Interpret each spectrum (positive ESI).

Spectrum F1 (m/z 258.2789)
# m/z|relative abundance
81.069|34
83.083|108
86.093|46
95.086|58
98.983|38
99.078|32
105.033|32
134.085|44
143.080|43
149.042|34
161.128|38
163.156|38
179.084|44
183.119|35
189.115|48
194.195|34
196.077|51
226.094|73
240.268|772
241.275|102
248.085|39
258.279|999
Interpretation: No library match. Ranked ion formulas (unconfirmed): C16H36NO+ (31% of fragment height). Top candidate: [M+H]+ of C16H35NO. If C16H36NO+: assigned ions: 240.268 C16H34N+, 81.069 C6H9+. Mass differences fit H2O to 240.268. Elutes at 255 s.

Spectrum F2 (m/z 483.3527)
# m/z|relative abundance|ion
99.078|50|
101.094|44|
115.073|38|
117.091|999|C6H13O2+
118.093|108|
175.132|658|C9H19O3+
176.136|56|
233.175|280|
234.180|42|
251.187|46|
291.219|82|
309.224|49|C15H33O6+
349.251|30|
481.349|30|
483.352|243|C24H51O9+ (precursor)
Interpretation: [M+H]+ of C24H50O9, probably PPG (8), CC(O)COC(C)COC(C)COC(C)COC(C)COC(C)COC(C)COC(C)CO. This scan alone may not settle the call. Estimated probability 0.78. Elutes at 255 s.
Structure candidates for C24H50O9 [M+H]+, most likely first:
  PPG (8), CC(O)COC(C)COC(C)COC(C)COC(C)COC(C)COC(C)COC(C)CO, p=78%
  CC(O)COC(C)COC(C)COC(C)COCC(C)OCC(C)OCC(C)OCC(C)O, p=3%
  something else, p=19%

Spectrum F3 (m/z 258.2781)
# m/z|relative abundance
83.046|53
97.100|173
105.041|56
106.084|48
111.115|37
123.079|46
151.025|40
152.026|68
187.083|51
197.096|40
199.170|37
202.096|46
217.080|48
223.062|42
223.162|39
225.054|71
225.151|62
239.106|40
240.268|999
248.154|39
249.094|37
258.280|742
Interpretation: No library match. Ranked ion formulas (unconfirmed): C16H36NO+ (31% of fragment height). Top candidate: [M+H]+ of C16H35NO. If C16H36NO+: fragments: 240.268 C16H34N+, 97.100 C7H13+. Elutes at 255 s.

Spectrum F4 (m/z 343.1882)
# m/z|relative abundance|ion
95.084|45|C7H11+
101.096|100|C6H13O+
105.035|105|
109.101|43|C8H13+
139.108|44|C7H16NaO+
147.080|65|C10H11O+
150.100|34|
163.074|999|C10H11O2+
164.073|78|
165.073|35|
171.015|35|
175.112|35|
187.116|40|
199.075|44|
243.100|41|
269.134|45|
291.190|35|
299.206|40|
327.213|56|
341.179|38|
341.206|39|
341.230|51|
Interpretation: Ion formula probably C19H28NaO4+. Estimated probability 0.57. Elutes at 256 s.

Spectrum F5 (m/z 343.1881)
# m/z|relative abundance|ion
101.095|98|C6H13O+
105.032|243|C7H5O+
121.092|58|
153.032|40|
163.074|999|C10H11O2+
164.076|44|
165.086|41|
191.107|42|
211.139|46|
215.070|47|
243.099|295|C13H16NaO3+
261.106|60|
261.185|65|
271.167|54|C18H23O2+ (CH5NaO2 lost)
290.181|50|
323.237|50|
325.204|66|
325.659|44|
327.196|54|
341.168|74|
341.191|50|
343.188|117|C19H28NaO4+ (precursor)
Interpretation: Ion formula probably C19H28NaO4+. Estimated probability 0.59. Elutes at 257 s.

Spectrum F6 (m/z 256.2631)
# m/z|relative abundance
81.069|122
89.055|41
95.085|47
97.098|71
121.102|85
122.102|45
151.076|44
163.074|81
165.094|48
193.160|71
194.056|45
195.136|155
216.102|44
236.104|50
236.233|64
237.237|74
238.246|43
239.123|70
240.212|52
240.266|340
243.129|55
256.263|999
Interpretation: Ion formula probably C16H34NO+. The call may need more than this one scan. Elutes at 259 s.

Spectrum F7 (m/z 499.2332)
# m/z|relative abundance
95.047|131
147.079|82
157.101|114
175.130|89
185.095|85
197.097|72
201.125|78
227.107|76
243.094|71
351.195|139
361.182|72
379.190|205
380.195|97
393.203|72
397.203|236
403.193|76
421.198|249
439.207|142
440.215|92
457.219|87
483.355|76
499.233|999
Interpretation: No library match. No formula scored well. Mass differences fit C2H2O to 457.219. Elutes at 260 s.

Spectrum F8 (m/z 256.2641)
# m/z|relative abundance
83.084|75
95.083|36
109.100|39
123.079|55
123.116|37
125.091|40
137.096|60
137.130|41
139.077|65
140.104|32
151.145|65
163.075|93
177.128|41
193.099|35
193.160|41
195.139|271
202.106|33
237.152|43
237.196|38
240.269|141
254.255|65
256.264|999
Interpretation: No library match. No formula scored well. Elutes at 260 s.

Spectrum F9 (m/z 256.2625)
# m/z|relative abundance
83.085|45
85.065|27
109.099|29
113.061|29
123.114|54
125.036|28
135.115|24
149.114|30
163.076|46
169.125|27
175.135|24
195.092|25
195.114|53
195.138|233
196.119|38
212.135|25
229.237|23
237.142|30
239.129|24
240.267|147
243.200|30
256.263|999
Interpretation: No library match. No formula scored well. Small ions: 85.065 C5H9O+, 83.085 C6H11+. Elutes at 260 s.

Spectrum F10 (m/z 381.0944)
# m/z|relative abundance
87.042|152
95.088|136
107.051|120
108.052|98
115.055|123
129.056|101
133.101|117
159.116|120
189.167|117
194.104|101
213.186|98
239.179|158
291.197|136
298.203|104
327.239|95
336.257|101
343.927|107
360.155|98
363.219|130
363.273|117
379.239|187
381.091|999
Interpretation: Ion formula probably C19H18NaO7+. This scan alone may not settle the call. Elutes at 261 s.

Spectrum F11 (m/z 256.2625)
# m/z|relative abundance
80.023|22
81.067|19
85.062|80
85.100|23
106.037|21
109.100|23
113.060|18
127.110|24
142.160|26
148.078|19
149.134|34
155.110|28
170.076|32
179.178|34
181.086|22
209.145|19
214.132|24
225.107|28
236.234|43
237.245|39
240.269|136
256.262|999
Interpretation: Ion formula probably C16H34NO+. Elutes at 262 s.

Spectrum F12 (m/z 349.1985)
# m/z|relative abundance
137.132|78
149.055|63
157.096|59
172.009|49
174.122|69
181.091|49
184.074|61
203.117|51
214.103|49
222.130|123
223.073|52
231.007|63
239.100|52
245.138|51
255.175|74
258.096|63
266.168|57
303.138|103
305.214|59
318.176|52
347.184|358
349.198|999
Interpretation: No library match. No formula scored well. Small ions: 174.122 C7H16N3O2+, 137.132 C10H17+. Elutes at 262 s.

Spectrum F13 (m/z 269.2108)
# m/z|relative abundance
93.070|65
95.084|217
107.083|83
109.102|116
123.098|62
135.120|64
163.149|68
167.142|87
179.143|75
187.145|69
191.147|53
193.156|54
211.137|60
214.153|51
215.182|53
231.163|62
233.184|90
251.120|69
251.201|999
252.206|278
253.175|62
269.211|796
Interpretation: Ion formula probably C16H29O3+. Elutes at 265 s.

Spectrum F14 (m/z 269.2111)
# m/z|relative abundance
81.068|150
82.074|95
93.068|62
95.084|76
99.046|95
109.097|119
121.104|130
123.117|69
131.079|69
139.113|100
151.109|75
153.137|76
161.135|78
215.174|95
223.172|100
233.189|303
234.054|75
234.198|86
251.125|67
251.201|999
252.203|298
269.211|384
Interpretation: Ion formula probably C16H29O3+. Elutes at 266 s.

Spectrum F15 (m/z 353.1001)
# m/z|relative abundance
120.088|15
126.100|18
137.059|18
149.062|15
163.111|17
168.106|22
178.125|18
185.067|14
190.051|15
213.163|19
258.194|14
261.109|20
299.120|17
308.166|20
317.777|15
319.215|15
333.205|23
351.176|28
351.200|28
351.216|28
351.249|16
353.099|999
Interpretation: Ion formula probably C18H18NaO6+. This scan alone may not settle the call. Elutes at 266 s.

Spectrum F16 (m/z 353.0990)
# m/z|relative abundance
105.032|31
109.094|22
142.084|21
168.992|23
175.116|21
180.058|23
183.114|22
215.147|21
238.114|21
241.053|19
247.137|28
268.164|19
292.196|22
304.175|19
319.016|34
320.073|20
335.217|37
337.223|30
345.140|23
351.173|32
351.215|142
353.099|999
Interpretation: Ion formula probably C18H18NaO6+. Elutes at 268 s.

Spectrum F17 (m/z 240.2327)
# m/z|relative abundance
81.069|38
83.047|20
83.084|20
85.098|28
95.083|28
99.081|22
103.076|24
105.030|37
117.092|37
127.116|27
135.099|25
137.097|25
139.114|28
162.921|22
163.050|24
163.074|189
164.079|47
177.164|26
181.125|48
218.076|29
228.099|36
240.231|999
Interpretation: Ion formula probably C15H30NO+. May be an in-source fragment. Elutes at 269 s.

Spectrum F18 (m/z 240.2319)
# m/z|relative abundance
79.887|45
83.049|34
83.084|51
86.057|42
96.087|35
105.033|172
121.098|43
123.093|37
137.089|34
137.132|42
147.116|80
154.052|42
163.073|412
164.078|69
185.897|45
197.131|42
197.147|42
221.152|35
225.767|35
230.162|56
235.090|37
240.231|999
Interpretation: Ion formula probably C15H30NO+. May be an in-source fragment. Elutes at 269 s.

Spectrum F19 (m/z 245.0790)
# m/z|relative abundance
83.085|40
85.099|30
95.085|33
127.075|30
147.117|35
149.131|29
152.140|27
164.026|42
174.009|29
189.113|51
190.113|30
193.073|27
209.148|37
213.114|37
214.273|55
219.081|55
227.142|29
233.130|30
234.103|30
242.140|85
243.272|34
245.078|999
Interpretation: Ion formula probably C12H14NaO4+. This scan alone may not settle the call. Elutes at 270 s.

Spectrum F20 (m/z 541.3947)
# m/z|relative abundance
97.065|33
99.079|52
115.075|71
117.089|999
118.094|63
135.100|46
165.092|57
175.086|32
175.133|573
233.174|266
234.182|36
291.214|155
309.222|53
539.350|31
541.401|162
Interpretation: The ion is C27H57O10+. This scan alone may not settle the call. Elutes at 273 s.

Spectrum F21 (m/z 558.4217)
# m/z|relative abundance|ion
99.081|120|
115.072|75|
117.091|926|C6H13O2+
125.059|68|C7H9O2+
175.132|514|C9H19O3+
209.155|124|
227.130|136|C15H17NO+•
233.175|414|
251.180|66|
337.101|124|
338.111|72|
349.263|107|
367.271|146|
387.211|84|
525.264|91|
541.317|68|
541.393|695|C27H57O10+ (NH3 lost)
542.400|376|
543.285|94|
543.356|80|
556.308|80|
558.419|999|C27H60NO10+ (precursor)
Interpretation: Ion formula probably C27H60NO10+. This ion alone may not settle the call. Estimated probability 0.59. Elutes at 273 s.

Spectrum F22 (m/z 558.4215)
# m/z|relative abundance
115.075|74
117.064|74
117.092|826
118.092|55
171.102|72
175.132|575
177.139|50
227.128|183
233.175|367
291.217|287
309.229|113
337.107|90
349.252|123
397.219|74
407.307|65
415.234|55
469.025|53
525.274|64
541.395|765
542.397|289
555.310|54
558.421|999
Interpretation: Ion formula probably C27H60NO10+. This ion alone may not settle the call. Elutes at 275 s.

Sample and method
Organism or sample type: Homo sapiens
Acquired on: maXis
Study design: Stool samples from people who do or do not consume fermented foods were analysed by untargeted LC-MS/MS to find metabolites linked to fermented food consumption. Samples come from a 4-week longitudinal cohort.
Material: feces
Title: Danone fermentation study
